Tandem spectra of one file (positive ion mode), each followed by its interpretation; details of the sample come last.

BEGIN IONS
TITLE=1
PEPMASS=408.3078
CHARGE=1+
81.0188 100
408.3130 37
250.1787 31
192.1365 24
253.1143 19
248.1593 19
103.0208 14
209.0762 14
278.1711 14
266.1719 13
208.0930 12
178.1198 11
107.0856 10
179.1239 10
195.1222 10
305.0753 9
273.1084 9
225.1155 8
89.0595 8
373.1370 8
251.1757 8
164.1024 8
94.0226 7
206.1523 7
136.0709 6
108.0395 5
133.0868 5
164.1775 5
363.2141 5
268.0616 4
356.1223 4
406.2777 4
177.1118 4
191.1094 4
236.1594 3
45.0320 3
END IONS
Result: Fragments with one fitting formula: 107.0856 C8H11+, 89.0595 C4H9O2+. RT = 24.1 min

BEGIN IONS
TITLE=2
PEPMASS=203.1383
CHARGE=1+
100.0764 100 C5H10NO+
157.0275 13
126.0901 11
144.0978 3
END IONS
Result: C9H19N2O3+; most likely C9H18N2O3 as [M+H]+. No structure assigned. Confidence 0.72. RT = 24.2 min.
Ranked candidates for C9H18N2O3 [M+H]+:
27% N-Acetylisoputreanine, CC(=O)NCCCNCCCC(=O)O
3% 4-amino-2-(morpholin-4-ylmethyl)oxolan-3-ol, NC1COC(CN2CCOCC2)C1O
70% other

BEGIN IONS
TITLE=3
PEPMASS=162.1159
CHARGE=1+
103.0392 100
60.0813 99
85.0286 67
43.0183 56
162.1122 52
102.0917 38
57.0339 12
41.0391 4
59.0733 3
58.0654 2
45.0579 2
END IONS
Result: Unassigned. RT = 24.2 min

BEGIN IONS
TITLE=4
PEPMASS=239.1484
45.0341 100 C2H5O+
89.0600 30 C4H9O2+
120.9944 11
55.0181 7 C3H3O+
177.1103 7
194.1288 6
110.0688 6
95.0598 5
123.0777 5
194.1882 5
176.1170 4
99.0405 3
212.2040 2
73.0659 2
133.0832 2
107.0657 1
END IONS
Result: [M+H]+ of C10H22O6; best candidate, uncertain: pentaethylene glycol, OCCOCCOCCOCCOCCO. This scan alone may not settle the call. Confidence 0.58. RT = 24.3 min.
Ranked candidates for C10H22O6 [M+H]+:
58% pentaethylene glycol, OCCOCCOCCOCCOCCO
42% other

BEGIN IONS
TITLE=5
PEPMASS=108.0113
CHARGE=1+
44.0497 100 C2H6N+
80.0480 29
53.0393 23
53.0717 1
END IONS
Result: C2H6NO2S+; most likely C2H5NO2S as [M+H]+. No structure assigned. Confidence 0.81. RT = 24.5 min.
Ranked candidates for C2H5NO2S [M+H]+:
22% thiazetidine 1,1-dioxide, O=S1(=O)CCN1
78% other

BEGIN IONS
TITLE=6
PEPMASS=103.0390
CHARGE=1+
43.0183 100 C2H3O+
85.0301 28
60.0721 18
44.0141 16
58.0656 14
87.0693 5
77.0385 4
43.0513 1
END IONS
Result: [M+H]+ of C4H6O3; best candidate, uncertain: Acetoacetic acid, CC(=O)CC(=O)O. This scan alone may not settle the call. Confidence 0.60. RT = 24.6 min.
Ranked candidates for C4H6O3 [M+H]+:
60% Acetoacetic acid, CC(=O)CC(=O)O
40% other

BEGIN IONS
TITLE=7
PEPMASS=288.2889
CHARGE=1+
106.0853 100 C4H12NO2+
71.0861 92 C5H11+
88.0749 73 C4H10NO+
288.2874 69 C17H38NO2+ (precursor)
191.1033 45
57.0707 39 C4H9+
43.0556 31
64.9783 29
85.1011 21 C6H13+
60.0816 18 C3H10N+
86.1018 16
231.0338 12
160.0804 8
229.1021 8
227.1959 8
105.8768 7
191.1389 5
270.2863 4
191.1580 3
88.1035 3
106.1268 2
END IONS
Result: The ion is C17H38NO2+. Confidence 0.95. RT = 24.9 min.
Ranked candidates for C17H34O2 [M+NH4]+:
22% FA 17:0, CCCCCCCCCCCCCCCCC(=O)O
12% Methyl hexadecanoate, CCCCCCCCCCCCCCCC(=O)OC
66% other

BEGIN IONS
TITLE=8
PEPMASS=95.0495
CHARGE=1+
77.0386 100 C6H5+ phenyl
95.0485 15 C6H7O+ (precursor)
41.0387 12 C3H5+
65.0381 10 C5H5+
51.0223 8 C4H3+
67.0532 4
66.0405 3
77.0711 2
55.0156 1
END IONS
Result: Likely Phenol, Oc1ccccc1 (C6H6O, [M+H]+). Likely class: Phenols. Confidence 0.73. RT = 25.3 min.
Ranked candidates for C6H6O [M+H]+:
73% Phenol, Oc1ccccc1
27% other

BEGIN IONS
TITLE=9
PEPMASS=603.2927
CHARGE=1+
287.2350 100 C20H31O+
203.1797 79 C15H23+
361.2733 75 C23H37O3+
155.0084 69
269.2243 64
185.1161 24 C10H17O3+
603.2859 23 C29H48O11P+ (precursor)
201.1613 22
299.0489 22
81.0309 17
173.1290 17
241.1908 17
189.1262 17 C13H17O+
209.0185 16
135.1165 15 C10H15+
362.2764 15
147.0780 14
317.0643 14
441.2289 14 C26H33O6+
246.2262 14
465.1396 13
119.0835 13
175.1095 13
245.2255 11 C18H29+
147.1152 11
205.1949 11 C15H25+
343.3100 11
69.0695 11 C5H9+
188.1473 11
135.0766 10
353.0521 10
191.1793 10 C14H23+
176.1492 10
129.0541 10 C6H9O3+
189.1590 10
98.9828 8
END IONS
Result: A weak lead: LPI 20:4, C29H49O12P, [M+H-H2O]+. Confidence 0.58. RT = 25.3 min

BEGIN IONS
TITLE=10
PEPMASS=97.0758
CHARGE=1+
68.0495 100 C4H6N+
42.0336 35 C2H4N+
56.0479 23
97.0758 22 C5H9N2+ (precursor)
81.0431 14
41.0384 14 C3H5+
79.0174 9
77.0383 6
68.0721 5
43.0551 5 C3H7+
56.0623 4
69.0424 2
END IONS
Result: C5H9N2+; most likely C5H8N2 as [M+H]+. No structure assigned. Confidence 0.81. RT = 25.6 min

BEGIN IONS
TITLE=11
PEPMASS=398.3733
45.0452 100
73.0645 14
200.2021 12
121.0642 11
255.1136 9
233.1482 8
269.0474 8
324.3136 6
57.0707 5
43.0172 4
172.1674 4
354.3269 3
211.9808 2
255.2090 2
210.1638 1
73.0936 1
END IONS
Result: Tentative formulas, best first: C23H48N3O2+ 0.46. RT = 25.8 min

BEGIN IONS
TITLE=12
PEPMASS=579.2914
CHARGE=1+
337.2739 100 C21H37O3+
263.2342 62
155.0109 38 C3H8O5P+
175.1490 33 C13H19+
107.0859 28 C8H11+
418.0220 18
335.2928 18 C22H39O2+
45.0459 17
55.0547 17 C4H7+
109.1008 17 C8H13+
338.2737 17
85.0996 16
317.0655 15 C16H13O7+
71.0837 14
264.2316 14
233.1543 13 C15H21O2+
561.2838 10 C27H46O10P+
163.1458 10
334.2642 10
337.1998 9 C19H29O5+
383.2319 9 C21H36O4P+
243.0290 9 C13H7O5+
98.9840 8 H4O4P+
244.1868 7
245.2202 6
180.1460 5
353.0710 5
341.1118 4
462.9857 3
217.1920 3
338.0741 3
57.0318 3
137.1335 3
337.6548 3
263.8111 3
225.1409 3
END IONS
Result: Ion formula probably C27H48O11P+. Confidence 0.58. RT = 25.8 min

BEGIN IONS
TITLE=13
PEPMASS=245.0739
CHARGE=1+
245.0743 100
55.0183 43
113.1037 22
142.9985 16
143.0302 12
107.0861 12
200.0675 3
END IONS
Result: Fragments with one fitting formula: 107.0861 C8H11+, 55.0183 C3H3O+. RT = 25.9 min

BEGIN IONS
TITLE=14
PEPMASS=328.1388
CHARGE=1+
292.1198 100
264.1229 80 C14H18NO4+
120.0802 71 C8H10N+
310.1278 66 C15H20NO6+
45.0341 49 C2H5O+
166.0853 41 C9H12NO2+
72.0816 38 C4H10N+
246.1144 31
178.0856 30 C10H12NO2+
98.9847 26
83.0857 26 C6H11+
125.0458 24
69.0348 24
149.0608 22
198.0887 21 C10H14O4+•
43.0178 20 C2H3O+
104.0429 18
143.0573 16
283.2614 16
85.0291 15 C4H5O2+
133.0829 15
236.1282 13 C13H18NO3+
87.0425 12
90.0640 12
186.0895 11
46.0384 11
162.0932 11
131.0693 11 C6H11O3+
132.0785 11
97.0265 9
165.0517 9
144.0824 8
131.0488 6 C9H7O+
264.9907 6
283.1361 6
59.0482 5 C3H7O+
END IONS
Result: C15H22NO7+; most likely C15H21NO7 as [M+H]+. No structure assigned. Confidence 0.82. RT = 26.0 min

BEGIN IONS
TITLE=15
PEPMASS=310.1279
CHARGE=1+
69.0341 100 C4H5O+
144.0808 77 C10H10N+
292.1143 71
264.1210 54
132.0787 54
120.0801 54 C8H10N+
73.0288 51 C3H5O2+
97.0273 41 C5H5O2+
166.0872 39
85.0280 38 C4H5O2+
168.0811 37 C12H10N+
310.1238 35
143.0560 35
87.0305 35
246.1108 34 C14H16NO3+
178.0863 33 C10H12NO2+
265.1172 27
156.0787 26
131.0454 23
130.0651 20 C9H8N+
72.0455 18
184.0661 17
121.0830 16
56.0476 14
244.0893 11
54.0353 11
264.9948 8
282.1288 8
69.0655 7
73.0488 7
293.0857 7
161.0677 6
256.0880 6
105.0690 6 C8H9+
264.8488 5
265.0186 3
END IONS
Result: Ion formula probably C15H20NO6+. Confidence 0.85. RT = 26.0 min

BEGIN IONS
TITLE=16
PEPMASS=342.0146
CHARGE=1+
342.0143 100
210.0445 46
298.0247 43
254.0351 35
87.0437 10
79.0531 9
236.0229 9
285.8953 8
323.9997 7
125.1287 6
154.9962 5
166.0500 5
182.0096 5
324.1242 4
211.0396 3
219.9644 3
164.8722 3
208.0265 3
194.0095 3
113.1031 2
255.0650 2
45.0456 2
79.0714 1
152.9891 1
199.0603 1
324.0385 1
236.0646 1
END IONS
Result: Precursor loses CO2 to 298.0247. Fragments with one fitting formula: 87.0437 C4H7O2+. RT = 26.2 min

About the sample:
Organism: Homo sapiens
Mass spectrometer: 6545 Q-TOF LC/MS
Dose: 5 uL injection
Title: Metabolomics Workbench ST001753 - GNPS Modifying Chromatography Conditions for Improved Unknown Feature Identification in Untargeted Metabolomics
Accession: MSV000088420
